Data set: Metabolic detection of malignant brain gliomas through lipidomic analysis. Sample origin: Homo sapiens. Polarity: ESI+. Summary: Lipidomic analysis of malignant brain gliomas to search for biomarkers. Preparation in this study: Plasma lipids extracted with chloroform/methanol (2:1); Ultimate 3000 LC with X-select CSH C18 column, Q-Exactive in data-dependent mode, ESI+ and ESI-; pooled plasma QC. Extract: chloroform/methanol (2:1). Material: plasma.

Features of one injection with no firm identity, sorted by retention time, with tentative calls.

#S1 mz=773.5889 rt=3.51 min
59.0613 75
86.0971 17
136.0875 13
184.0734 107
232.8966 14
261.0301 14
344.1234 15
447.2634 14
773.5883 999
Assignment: Low-mass fragments fit 86.0971 C5H12N+, 59.0613 C2H7N2+.

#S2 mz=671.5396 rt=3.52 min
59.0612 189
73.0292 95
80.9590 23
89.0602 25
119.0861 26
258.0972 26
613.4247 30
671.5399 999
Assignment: Low-mass fragments fit 119.0861 C9H11+, 89.0602 C4H9O2+, 73.0292 C3H5O2+, 59.0612 C2H7N2+.

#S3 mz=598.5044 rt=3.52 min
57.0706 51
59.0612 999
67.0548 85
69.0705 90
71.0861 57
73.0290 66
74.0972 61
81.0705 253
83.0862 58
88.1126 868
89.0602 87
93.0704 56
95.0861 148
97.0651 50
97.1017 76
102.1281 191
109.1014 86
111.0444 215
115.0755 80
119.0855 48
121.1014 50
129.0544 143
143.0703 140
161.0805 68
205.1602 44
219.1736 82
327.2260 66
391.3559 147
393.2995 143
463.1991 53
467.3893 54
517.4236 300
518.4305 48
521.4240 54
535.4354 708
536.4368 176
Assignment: Best ion formula, uncertain: C35H68NO6+.
Peak formulas, by exact mass: 535.4354: C33H59O5+ (loss of C2H9NO); 521.4240: C32H57O5+ (loss of C3H11NO); 517.4236: C33H57O4+ (loss of C2H11NO2); 467.3893: C32H51O2+ (loss of C3H17NO4); 391.3559: C26H47O2+; 219.1736: C15H23O+; 205.1602: C14H21O+; 161.0805: C7H13O4+; 143.0703: C7H11O3+; 129.0544: C6H9O3+; 121.1014: C9H13+; 119.0855: C9H11+; 115.0755: C6H11O2+; 111.0444: C6H7O2+; 109.1014: C8H13+; 97.1017: C7H13+; 97.0651: C6H9O+; 95.0861: C7H11+; 93.0704: C7H9+; 83.0862: C6H11+; 81.0705: C6H9+; 73.0290: C3H5O2+; 71.0861: C5H11+; 69.0705: C5H9+; 67.0548: C5H7+; 57.0706: C4H9+

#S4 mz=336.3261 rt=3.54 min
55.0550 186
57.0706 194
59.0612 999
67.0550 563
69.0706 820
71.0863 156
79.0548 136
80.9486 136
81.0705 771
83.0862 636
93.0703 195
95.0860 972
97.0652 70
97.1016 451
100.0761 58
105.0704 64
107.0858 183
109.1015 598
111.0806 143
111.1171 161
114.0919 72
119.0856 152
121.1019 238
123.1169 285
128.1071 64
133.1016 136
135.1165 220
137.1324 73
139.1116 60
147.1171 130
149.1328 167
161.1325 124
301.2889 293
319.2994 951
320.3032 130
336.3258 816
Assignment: Best ion formula, uncertain: C22H42NO+. This scan alone may not settle the call.
Peak formulas, by exact mass: 336.3258: C22H42NO+ (precursor); 319.2994: C22H39O+ (loss of NH3); 301.2889: C22H37+ (loss of H2O + NH3); 161.1325: C12H17+ (loss of C10H25NO); 149.1328: C11H17+ (loss of C11H25NO); 147.1171: C11H15+ (loss of C11H27NO); 139.1116: C9H15O+ (loss of C13H27N); 137.1324: C10H17+ (loss of C12H25NO); 135.1165: C10H15+; 133.1016: C10H13+; 128.1071: C7H14NO+; 123.1169: C9H15+; 121.1019: C9H13+; 119.0856: C9H11+; 114.0919: C6H12NO+; 111.1171: C8H15+; 111.0806: C7H11O+; 109.1015: C8H13+; 107.0858: C8H11+; 105.0704: C8H9+; 100.0761: C5H10NO+; 97.1016: C7H13+; 97.0652: C6H9O+; 95.0860: C7H11+; 93.0703: C7H9+; 83.0862: C6H11+; 81.0705: C6H9+; 79.0548: C6H7+; 71.0863: C5H11+; 69.0706: C5H9+; 67.0550: C5H7+; 57.0706: C4H9+; 55.0550: C4H7+

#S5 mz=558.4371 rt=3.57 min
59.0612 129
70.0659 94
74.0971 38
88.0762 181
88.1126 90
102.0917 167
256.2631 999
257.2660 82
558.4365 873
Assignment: Best ion formula, uncertain: C31H60NO7+. Class: Glycerolipids. This scan alone may not settle the call.
Peak formulas, by exact mass: 558.4365: C31H60NO7+ (precursor); 256.2631: C16H34NO+

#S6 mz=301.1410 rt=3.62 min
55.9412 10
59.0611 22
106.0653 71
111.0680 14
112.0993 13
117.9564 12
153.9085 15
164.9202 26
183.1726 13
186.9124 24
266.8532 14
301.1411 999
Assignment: Low-mass fragments fit 106.0653 C7H8N+, 59.0611 C2H7N2+.

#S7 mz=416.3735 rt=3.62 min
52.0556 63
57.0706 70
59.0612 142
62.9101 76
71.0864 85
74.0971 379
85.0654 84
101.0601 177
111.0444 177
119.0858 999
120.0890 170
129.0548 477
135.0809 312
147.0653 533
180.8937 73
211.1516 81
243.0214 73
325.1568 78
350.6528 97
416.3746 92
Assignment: Ranked ion formulas (unconfirmed): C24H50NO4+, score 0.78. Assuming C24H50NO4+: main product ions: 147.0653 C6H11O4+, 135.0809 C9H11O+, 129.0548 C6H9O3+, 119.0858 C9H11+, 111.0444 C6H7O2+, 101.0601 C5H9O2+, 85.0654 C5H9O+, 71.0864 C5H11+, 57.0706 C4H9+.

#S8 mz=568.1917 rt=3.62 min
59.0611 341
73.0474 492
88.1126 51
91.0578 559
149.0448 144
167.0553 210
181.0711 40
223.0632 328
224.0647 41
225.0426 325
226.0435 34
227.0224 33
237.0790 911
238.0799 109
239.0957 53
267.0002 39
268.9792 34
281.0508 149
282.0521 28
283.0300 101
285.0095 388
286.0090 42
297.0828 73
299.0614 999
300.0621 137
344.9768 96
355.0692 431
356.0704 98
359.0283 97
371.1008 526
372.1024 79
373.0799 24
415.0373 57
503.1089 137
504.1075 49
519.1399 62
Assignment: Low-mass fragments fit 88.1126 C5H14N+, 59.0611 C2H7N2+.

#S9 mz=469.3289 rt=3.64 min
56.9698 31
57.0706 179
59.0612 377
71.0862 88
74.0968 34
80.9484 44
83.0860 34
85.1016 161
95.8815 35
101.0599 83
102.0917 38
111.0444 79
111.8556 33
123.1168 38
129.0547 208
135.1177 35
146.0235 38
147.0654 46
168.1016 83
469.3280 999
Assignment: Best ion formula, uncertain: C28H46NaO4+. This ion alone may not settle the call.
Peak formulas, by exact mass: 469.3280: C28H46NaO4+ (precursor); 147.0654: C6H11O4+; 135.1177: C10H15+; 129.0547: C6H9O3+; 123.1168: C9H15+; 111.0444: C6H7O2+; 101.0599: C5H9O2+; 85.1016: C6H13+; 83.0860: C6H11+; 71.0862: C5H11+; 57.0706: C4H9+

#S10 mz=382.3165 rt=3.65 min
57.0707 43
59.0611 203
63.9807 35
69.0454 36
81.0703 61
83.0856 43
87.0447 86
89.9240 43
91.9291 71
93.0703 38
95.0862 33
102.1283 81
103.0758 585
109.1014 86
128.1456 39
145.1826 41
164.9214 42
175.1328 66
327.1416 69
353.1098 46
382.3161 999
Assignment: Low-mass fragments fit 109.1014 C8H13+, 102.1283 C6H16N+, 95.0862 C7H11+, 93.0703 C7H9+, 87.0447 C4H7O2+, 83.0856 C6H11+, 81.0703 C6H9+, 69.0454 C3H5N2+, 59.0611 C2H7N2+, 57.0707 C4H9+.

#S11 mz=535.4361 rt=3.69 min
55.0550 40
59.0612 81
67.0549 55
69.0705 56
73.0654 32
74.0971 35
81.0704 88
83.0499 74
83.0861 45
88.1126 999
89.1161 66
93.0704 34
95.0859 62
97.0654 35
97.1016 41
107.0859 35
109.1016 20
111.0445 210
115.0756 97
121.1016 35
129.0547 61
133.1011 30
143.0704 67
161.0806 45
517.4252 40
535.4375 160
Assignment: Low-mass fragments fit 95.0859 C7H11+, 88.1126 C5H14N+, 83.0499 C5H7O+, 81.0704 C6H9+, 69.0705 C5H9+, 67.0549 C5H7+, 59.0612 C2H7N2+.

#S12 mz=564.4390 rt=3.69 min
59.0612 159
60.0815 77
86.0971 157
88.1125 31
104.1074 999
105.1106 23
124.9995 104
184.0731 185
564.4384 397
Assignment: Likely formula C30H62NO6P ([M+H]+, ion C30H63NO6P+).
Peak formulas, by exact mass: 564.4384: C30H63NO6P+ (precursor); 184.0731: C5H15NO4P+; 124.9995: C2H6O4P+; 104.1074: C5H14NO+; 86.0971: C5H12N+; 60.0815: C3H10N+

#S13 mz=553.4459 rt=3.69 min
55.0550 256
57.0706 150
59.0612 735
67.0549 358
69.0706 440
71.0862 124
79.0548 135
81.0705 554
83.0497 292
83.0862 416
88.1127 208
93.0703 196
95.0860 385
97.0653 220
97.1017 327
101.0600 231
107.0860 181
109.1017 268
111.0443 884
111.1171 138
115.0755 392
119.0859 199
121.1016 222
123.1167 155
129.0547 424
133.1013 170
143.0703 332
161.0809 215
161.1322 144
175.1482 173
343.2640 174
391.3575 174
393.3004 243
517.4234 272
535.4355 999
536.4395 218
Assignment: Losses from the precursor: H2O to 535.4355. Low-mass fragments fit 133.1013 C10H13+, 123.1167 C9H15+, 121.1016 C9H13+, 119.0859 C9H11+, 111.1171 C8H15+, 109.1017 C8H13+, 107.0860 C8H11+, 97.1017 C7H13+, 95.0860 C7H11+, 93.0703 C7H9+, 88.1127 C5H14N+, 83.0862 C6H11+, 81.0705 C6H9+, 79.0548 C6H7+, 71.0862 C5H11+, 69.0706 C5H9+, 67.0549 C5H7+, 59.0612 C2H7N2+, 57.0706 C4H9+, 55.0550 C4H7+.

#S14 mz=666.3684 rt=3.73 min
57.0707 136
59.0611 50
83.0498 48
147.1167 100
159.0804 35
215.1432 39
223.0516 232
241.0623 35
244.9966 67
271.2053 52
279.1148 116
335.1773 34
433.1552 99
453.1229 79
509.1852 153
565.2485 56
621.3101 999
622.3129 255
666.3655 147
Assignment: Low-mass fragments fit 147.1167 C11H15+, 57.0707 C4H9+.

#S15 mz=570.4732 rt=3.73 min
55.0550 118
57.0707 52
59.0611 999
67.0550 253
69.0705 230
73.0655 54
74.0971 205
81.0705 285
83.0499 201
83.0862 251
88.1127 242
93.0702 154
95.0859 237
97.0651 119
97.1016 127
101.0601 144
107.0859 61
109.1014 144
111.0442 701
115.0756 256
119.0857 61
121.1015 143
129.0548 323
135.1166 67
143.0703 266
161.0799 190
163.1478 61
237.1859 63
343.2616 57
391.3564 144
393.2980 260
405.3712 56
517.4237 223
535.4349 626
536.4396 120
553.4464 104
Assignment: Low-mass fragments fit 135.1166 C10H15+, 121.1015 C9H13+, 119.0857 C9H11+, 109.1014 C8H13+, 107.0859 C8H11+, 97.1016 C7H13+, 95.0859 C7H11+, 93.0702 C7H9+, 88.1127 C5H14N+, 83.0862 C6H11+, 83.0499 C5H7O+, 81.0705 C6H9+, 74.0971 C4H12N+, 73.0655 C4H9O+, 69.0705 C5H9+, 67.0550 C5H7+, 59.0611 C2H7N2+, 57.0707 C4H9+, 55.0550 C4H7+.

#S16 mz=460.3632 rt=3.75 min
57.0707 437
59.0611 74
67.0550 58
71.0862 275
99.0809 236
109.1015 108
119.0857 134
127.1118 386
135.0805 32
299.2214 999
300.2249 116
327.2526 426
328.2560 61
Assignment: Best ion formula, uncertain: C25H50NO6+.
Peak formulas, by exact mass: 327.2526: C19H35O4+ (loss of C6H15NO2); 299.2214: C17H31O4+ (loss of C8H19NO2); 127.1118: C8H15O+; 119.0857: C9H11+; 109.1015: C8H13+; 99.0809: C6H11O+; 71.0862: C5H11+; 67.0550: C5H7+; 57.0707: C4H9+
